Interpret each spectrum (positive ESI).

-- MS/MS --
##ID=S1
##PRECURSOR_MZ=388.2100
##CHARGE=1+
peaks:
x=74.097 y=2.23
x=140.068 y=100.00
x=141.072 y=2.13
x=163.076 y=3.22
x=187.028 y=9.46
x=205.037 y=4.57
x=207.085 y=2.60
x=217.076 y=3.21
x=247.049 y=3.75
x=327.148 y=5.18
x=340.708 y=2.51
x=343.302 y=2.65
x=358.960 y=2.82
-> Best ion formula, uncertain: C22H30NO5+. This scan alone may not settle the call. Much of the strong signal is not assigned to this ion. Retention time: 56 s.

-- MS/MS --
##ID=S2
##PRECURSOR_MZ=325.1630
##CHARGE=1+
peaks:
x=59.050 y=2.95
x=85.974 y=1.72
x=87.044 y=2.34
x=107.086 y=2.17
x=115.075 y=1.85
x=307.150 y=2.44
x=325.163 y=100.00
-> Best ion formula, uncertain: C15H26NaO6+. This scan alone may not settle the call. Retention time: 64 s.
Peak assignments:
59.050 = C3H7O+
87.044 = C4H7O2+
107.086 = C8H11+
115.075 = C6H11O2+
307.150 = C15H24NaO5+ loss of H2O
325.163 = C15H26NaO6+ precursor

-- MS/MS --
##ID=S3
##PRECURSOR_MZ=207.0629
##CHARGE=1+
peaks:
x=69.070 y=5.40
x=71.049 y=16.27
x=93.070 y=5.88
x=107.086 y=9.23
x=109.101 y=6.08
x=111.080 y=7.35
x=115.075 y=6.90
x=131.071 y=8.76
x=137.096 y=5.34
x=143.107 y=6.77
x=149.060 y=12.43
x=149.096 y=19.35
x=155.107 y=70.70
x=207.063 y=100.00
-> Best ion formula, uncertain: C9H12NaO4+. Retention time: 59 s.

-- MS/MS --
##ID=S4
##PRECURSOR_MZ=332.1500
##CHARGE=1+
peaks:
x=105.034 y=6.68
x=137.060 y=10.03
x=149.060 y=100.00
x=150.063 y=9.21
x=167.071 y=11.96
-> Tentatively Diethylene glycol dibenzoate, O=C(OCCOCCOC(=O)c1ccccc1)c1ccccc1 (C18H18O5, [M+NH4]+). Retention time: 57 s.
Peak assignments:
105.034 = C7H5O+
137.060 = C8H9O2+
149.060 = C9H9O2+
167.071 = C9H11O3+
Candidates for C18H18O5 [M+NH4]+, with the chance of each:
Diethylene glycol dibenzoate, O=C(OCCOCCOC(=O)c1ccccc1)c1ccccc1 (0.69)
none of these (0.31)

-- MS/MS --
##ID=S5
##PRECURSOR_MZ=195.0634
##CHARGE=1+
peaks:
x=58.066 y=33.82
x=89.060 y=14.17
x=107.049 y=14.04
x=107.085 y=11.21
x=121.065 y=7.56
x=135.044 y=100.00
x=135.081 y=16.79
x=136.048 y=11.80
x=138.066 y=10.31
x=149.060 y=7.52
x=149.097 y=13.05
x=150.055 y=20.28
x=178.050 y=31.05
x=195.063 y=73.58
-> Best ion formula, uncertain: C8H12NaO4+. This scan alone may not settle the call. Retention time: 66 s.
Peak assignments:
89.060 = C4H9O2+
107.049 = C7H7O+ loss of CH5NaO3
121.065 = C8H9O+ loss of H3NaO3
135.044 = C8H7O2+ loss of H5NaO2
195.063 = C8H12NaO4+ precursor

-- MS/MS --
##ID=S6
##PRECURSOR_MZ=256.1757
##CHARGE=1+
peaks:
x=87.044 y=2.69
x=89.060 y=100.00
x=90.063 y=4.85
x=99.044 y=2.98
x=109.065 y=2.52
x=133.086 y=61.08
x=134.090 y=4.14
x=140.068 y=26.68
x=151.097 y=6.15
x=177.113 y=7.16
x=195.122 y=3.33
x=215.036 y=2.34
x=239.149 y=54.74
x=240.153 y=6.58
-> Likely pentaethylene glycol, OCCOCCOCCOCCOCCO (C10H22O6, [M+NH4]+). Class: Organooxygen compounds. Retention time: 54 s.
Peak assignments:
89.060 = C4H9O2+ (*CCOCCO)
133.086 = C6H13O3+ (*CCOCCOCCO)
151.097 = C6H15O4+ (*OCCOCCOCCO)
177.113 = C8H17O4+ (*CCOCCOCCOCCO)
239.149 = C10H23O6+ loss of NH3
Candidates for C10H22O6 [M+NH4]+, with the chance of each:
pentaethylene glycol, OCCOCCOCCOCCOCCO (0.82)
none of these (0.18)

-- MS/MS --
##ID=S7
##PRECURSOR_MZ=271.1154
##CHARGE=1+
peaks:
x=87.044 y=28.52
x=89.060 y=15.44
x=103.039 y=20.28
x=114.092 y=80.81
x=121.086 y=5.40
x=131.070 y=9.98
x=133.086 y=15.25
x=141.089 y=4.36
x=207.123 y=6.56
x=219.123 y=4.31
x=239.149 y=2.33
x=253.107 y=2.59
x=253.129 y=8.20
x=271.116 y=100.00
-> Likely formula C11H20O6 ([M+Na]+, ion C11H20NaO6+). This scan alone may not settle the call. Retention time: 58 s.
Peak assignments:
87.044 = C4H7O2+
89.060 = C4H9O2+
103.039 = C4H7O3+
121.086 = C5H13O3+
131.070 = C6H11O3+
133.086 = C6H13O3+
141.089 = C6H14NaO2+
207.123 = C9H19O5+ loss of C2HNaO
219.123 = C10H19O5+ loss of CHNaO
271.116 = C11H20NaO6+ precursor

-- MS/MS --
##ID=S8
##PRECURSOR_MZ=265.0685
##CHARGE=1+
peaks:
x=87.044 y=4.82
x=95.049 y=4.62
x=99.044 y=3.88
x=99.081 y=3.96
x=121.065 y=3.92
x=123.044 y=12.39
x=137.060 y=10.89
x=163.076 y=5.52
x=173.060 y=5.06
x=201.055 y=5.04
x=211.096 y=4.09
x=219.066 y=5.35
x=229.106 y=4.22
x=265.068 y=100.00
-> Best ion formula, uncertain: C11H14NaO6+. Retention time: 64 s.
Peak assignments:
87.044 = C4H7O2+
95.049 = C6H7O+
99.044 = C5H7O2+
99.081 = C6H11O+
121.065 = C8H9O+
123.044 = C7H7O2+
137.060 = C8H9O2+
163.076 = C10H11O2+
173.060 = C11H9O2+ loss of H5NaO4
265.068 = C11H14NaO6+ precursor

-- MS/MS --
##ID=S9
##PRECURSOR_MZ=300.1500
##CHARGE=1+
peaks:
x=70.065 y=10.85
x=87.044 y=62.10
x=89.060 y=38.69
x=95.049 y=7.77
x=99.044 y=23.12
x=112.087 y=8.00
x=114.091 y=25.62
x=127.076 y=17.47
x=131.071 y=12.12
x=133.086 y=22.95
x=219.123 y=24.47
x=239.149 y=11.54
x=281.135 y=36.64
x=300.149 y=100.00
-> By mass alone: 112.087 C5H10N3+, 89.060 C4H9O2+, 87.044 C4H7O2+, 70.065 C4H8N+. Commonly read as 89.060 (polyethylene glycol unit), 70.065 (proline immonium), though other structures fit. Formula: undetermined. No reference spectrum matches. Retention time: 60 s.

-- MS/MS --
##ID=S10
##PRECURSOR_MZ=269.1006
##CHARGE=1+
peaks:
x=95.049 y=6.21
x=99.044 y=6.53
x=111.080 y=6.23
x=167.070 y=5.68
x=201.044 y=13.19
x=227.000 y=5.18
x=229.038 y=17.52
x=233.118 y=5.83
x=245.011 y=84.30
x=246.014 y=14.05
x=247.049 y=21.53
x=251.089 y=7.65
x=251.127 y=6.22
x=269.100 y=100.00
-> Best ion formula, uncertain: C11H18NaO6+. This scan alone may not settle the call. Retention time: 68 s.

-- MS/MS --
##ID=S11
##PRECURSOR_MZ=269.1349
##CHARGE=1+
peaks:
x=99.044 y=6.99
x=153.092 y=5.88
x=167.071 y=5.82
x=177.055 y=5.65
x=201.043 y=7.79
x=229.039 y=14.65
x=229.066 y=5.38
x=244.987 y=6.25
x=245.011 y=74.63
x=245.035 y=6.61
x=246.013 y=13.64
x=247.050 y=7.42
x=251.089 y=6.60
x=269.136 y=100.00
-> Best ion formula, uncertain: C12H22NaO5+. May be an in-source fragment. Retention time: 68 s.

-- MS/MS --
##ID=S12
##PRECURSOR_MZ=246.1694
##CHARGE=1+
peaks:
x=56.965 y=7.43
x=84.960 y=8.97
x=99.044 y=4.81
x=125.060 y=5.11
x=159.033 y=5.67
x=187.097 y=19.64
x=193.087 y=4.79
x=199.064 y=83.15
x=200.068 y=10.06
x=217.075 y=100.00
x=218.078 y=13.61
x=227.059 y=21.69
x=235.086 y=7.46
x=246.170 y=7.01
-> Ion formula C12H24NO4+; adduct and structure open. This scan alone may not settle the call. Much of the strong signal is not assigned to this ion. Retention time: 56 s.

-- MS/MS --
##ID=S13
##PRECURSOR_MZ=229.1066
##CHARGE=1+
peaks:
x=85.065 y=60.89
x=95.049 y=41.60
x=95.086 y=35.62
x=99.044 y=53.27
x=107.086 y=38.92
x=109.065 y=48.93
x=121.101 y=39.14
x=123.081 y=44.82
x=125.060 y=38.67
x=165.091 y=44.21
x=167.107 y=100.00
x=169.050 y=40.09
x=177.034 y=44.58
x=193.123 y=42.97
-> Ion formula C11H17O5+; adduct and structure open. This scan alone may not settle the call. Retention time: 66 s.
Peak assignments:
85.065 = C5H9O+
95.049 = C6H7O+
95.086 = C7H11+
99.044 = C5H7O2+
107.086 = C8H11+
109.065 = C7H9O+
121.101 = C9H13+
125.060 = C7H9O2+
165.091 = C10H13O2+ loss of CH2O2 + H2O
167.107 = C10H15O2+ loss of CH2O3
169.050 = C8H9O4+ loss of C3H8O

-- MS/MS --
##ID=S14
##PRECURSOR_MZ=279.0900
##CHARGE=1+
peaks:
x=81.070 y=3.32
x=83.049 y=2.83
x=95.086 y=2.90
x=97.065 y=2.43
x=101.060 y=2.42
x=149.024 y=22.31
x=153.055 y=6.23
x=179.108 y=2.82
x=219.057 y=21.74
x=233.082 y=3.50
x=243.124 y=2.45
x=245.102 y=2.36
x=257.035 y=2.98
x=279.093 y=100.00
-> Precursor loses H2S to 245.102. By mass alone: 97.065 C6H9O+, 95.086 C7H11+, 83.049 C5H7O+, 81.070 C6H9+. Formula candidates: C14H16ClN2O2+ 0.40. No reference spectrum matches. Retention time: 62 s.

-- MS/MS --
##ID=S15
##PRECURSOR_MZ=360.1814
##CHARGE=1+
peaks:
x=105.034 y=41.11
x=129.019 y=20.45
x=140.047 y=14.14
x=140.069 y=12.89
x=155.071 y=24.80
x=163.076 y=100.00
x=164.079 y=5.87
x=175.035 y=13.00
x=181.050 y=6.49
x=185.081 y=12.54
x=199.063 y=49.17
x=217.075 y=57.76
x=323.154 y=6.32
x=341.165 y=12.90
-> Best ion formula, uncertain: C20H26NO5+. Retention time: 54 s.
Peak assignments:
105.034 = C7H5O+
129.019 = C5H5O4+
140.047 = C7H8O3+•
155.071 = C8H11O3+
163.076 = C10H11O2+
181.050 = C9H9O4+
185.081 = C9H13O4+
199.063 = C12H9NO2+•

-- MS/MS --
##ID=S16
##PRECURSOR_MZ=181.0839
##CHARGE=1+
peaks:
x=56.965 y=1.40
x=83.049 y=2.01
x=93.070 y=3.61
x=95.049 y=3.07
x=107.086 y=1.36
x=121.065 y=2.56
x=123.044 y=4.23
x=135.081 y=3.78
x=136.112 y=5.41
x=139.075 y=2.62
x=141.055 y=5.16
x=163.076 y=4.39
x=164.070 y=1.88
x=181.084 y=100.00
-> Best ion formula, uncertain: C8H14NaO3+. Retention time: 64 s.

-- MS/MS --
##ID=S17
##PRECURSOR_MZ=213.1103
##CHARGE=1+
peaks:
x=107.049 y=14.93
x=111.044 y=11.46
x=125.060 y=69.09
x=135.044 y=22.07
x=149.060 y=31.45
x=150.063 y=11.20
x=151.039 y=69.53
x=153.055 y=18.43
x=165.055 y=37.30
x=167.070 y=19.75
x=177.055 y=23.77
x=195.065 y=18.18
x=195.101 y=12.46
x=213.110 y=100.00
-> Best ion formula, uncertain: C9H18NaO4+. This spectrum alone may not be enough to confirm it. Much of the strong signal is not assigned to this ion. Retention time: 55 s.

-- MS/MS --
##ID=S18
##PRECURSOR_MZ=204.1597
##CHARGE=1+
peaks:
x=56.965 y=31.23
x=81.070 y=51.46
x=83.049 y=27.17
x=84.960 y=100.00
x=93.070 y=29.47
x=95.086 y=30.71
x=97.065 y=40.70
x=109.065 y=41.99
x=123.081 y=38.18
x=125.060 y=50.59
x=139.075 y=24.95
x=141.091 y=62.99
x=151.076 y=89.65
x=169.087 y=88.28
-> Likely formula C10H18O3 ([M+NH4]+, ion C10H22NO3+). Retention time: 60 s.
Peak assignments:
81.070 = C6H9+
83.049 = C5H7O+
93.070 = C7H9+
95.086 = C7H11+
97.065 = C6H9O+
109.065 = C7H9O+ loss of C3H13NO2
141.091 = C8H13O2+ loss of C2H9NO

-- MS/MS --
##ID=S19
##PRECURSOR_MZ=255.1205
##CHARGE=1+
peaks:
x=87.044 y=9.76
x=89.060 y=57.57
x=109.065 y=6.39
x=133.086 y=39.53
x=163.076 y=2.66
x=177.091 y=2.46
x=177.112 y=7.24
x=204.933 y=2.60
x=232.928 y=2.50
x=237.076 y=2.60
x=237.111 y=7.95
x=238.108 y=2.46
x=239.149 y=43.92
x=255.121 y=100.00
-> Likely formula C11H20O5 ([M+Na]+, ion C11H20NaO5+). This scan alone may not settle the call. Retention time: 62 s.
Peak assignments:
87.044 = C4H7O2+
89.060 = C4H9O2+
109.065 = C7H9O+
133.086 = C6H13O3+
163.076 = C10H11O2+ loss of CH9NaO3
177.091 = C11H13O2+ loss of H7NaO3
177.112 = C8H17O4+ loss of C3H3NaO
237.111 = C11H18NaO4+ loss of H2O
255.121 = C11H20NaO5+ precursor

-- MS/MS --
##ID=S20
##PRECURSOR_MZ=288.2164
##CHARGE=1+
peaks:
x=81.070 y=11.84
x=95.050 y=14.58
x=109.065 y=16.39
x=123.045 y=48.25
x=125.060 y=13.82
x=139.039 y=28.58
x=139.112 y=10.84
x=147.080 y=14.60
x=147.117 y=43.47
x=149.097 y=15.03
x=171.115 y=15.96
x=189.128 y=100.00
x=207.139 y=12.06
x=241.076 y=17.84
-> Best ion formula, uncertain: C15H30NO4+. Retention time: 68 s.
Peak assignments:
81.070 = C6H9+
95.050 = C6H7O+
109.065 = C7H9O+
123.045 = C7H7O2+
125.060 = C7H9O2+
139.039 = C7H7O3+
139.112 = C9H15O+
147.080 = C10H11O+
147.117 = C11H15+
149.097 = C10H13O+
189.128 = C13H17O+ loss of C2H13NO3
207.139 = C13H19O2+ loss of C2H11NO2

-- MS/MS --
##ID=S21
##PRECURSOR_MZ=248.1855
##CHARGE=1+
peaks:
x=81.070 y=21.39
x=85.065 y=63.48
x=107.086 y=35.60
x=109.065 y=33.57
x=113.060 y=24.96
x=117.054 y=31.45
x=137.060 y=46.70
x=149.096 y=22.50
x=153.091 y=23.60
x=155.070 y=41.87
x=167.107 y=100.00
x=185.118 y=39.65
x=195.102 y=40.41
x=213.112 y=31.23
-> Likely formula C12H22O4 ([M+NH4]+, ion C12H26NO4+). Retention time: 67 s.
Peak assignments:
81.070 = C6H9+
85.065 = C5H9O+
107.086 = C8H11+
109.065 = C7H9O+
113.060 = C6H9O2+
117.054 = C5H9O3+
149.096 = C10H13O+ loss of C2H13NO3
153.091 = C9H13O2+ loss of C3H13NO2
167.107 = C10H15O2+ loss of C2H11NO2
185.118 = C10H17O3+ loss of C2H9NO

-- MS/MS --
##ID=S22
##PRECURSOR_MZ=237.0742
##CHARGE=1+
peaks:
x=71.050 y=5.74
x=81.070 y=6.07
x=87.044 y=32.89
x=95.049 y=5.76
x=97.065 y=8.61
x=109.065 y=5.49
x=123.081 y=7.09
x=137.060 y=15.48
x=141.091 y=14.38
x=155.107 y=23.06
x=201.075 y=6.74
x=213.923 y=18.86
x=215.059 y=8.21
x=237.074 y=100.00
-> Likely formula C10H14O5 ([M+Na]+, ion C10H14NaO5+). This scan alone may not settle the call. Retention time: 64 s.
Peak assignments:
71.050 = C4H7O+
81.070 = C6H9+
87.044 = C4H7O2+
95.049 = C6H7O+
97.065 = C6H9O+
109.065 = C7H9O+
137.060 = C8H9O2+
141.091 = C8H13O2+ loss of C2HNaO3
201.075 = C9H13O5+ loss of CHNa
237.074 = C10H14NaO5+ precursor

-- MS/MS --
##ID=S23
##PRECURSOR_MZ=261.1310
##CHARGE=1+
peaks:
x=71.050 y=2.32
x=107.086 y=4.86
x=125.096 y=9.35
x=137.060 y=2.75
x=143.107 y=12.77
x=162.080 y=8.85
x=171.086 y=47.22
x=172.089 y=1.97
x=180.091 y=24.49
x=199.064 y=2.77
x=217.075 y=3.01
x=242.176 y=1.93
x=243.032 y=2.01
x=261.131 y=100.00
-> Ion formula C10H22NaO6+; adduct and structure open. Another ion of the same compound would help confirm this. Retention time: 53 s.

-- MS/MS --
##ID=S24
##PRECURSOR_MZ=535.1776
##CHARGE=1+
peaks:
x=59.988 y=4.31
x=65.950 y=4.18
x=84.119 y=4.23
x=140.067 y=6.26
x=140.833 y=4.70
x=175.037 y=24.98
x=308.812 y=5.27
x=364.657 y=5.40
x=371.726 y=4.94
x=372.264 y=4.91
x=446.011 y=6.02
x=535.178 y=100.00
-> Best ion formula, uncertain: C24H32NaO12+. This scan alone may not settle the call. Retention time: 66 s.

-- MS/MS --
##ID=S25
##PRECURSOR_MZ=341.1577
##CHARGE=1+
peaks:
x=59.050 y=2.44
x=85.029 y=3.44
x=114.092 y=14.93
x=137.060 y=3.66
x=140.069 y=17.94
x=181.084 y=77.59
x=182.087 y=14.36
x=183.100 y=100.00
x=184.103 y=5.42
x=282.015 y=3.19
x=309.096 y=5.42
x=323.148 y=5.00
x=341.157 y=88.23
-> Formula: undetermined. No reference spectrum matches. Retention time: 58 s.

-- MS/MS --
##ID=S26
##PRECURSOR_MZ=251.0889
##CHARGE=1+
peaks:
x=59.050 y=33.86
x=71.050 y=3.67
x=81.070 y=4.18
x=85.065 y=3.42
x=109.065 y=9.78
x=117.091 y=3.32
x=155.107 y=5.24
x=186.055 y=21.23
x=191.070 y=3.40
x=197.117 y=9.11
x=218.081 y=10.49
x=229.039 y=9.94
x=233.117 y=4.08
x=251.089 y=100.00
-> Likely formula C11H16O5 ([M+Na]+, ion C11H16NaO5+). This scan alone may not settle the call. Retention time: 62 s.
Peak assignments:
59.050 = C3H7O+
71.050 = C4H7O+
81.070 = C6H9+
85.065 = C5H9O+
109.065 = C7H9O+
117.091 = C6H13O2+
155.107 = C9H15O2+ loss of C2HNaO3
191.070 = C11H11O3+ loss of H5NaO2
251.089 = C11H16NaO5+ precursor

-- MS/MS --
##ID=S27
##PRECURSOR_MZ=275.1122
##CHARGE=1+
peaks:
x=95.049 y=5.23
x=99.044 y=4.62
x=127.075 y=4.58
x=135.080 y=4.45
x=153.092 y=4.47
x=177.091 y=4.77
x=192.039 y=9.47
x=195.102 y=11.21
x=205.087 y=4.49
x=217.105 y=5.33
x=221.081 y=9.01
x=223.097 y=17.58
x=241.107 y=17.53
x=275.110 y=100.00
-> Likely calcium adduct ion: CaC10H23N2O2S+. Retention time: 56 s.

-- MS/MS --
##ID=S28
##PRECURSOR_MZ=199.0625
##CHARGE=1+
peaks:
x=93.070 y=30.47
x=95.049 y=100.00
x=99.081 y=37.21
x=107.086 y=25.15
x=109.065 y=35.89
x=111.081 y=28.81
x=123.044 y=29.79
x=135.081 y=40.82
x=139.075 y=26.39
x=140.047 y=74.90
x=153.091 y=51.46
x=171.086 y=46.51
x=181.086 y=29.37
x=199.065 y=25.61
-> By mass alone: 123.044 C7H7O2+, 111.081 C7H11O+, 107.086 C8H11+, 93.070 C7H9+. Formula: undetermined. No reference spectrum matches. Retention time: 56 s.

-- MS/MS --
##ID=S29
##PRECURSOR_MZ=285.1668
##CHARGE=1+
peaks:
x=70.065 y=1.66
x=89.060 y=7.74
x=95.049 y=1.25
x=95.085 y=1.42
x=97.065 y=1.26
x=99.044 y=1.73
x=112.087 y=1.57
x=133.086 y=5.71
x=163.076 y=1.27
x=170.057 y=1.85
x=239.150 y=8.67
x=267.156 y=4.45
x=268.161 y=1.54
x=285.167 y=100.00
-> Precursor loses H2O to 267.156. Formula candidates: C11H21N6O3+ 0.83. If right, neutral C11H20N6O3, [M+H]+. If C11H21N6O3+: peaks explained: 267.156 C11H19N6O2+, 170.057 C6H8N3O3+, 112.087 C5H10N3+, 99.044 C5H7O2+, 97.065 C6H9O+, 95.085 C7H11+, 95.049 C6H7O+, 70.065 C4H8N+. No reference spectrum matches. Retention time: 63 s.

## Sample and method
Source: Homo sapiens
Acquired on: Q Exactive
Method: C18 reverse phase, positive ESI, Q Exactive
Time: day 5
Material: arm skin swab
Extract: ethanol-water (9:1)
Tags: SEED, untargeted metabolomics, fecal
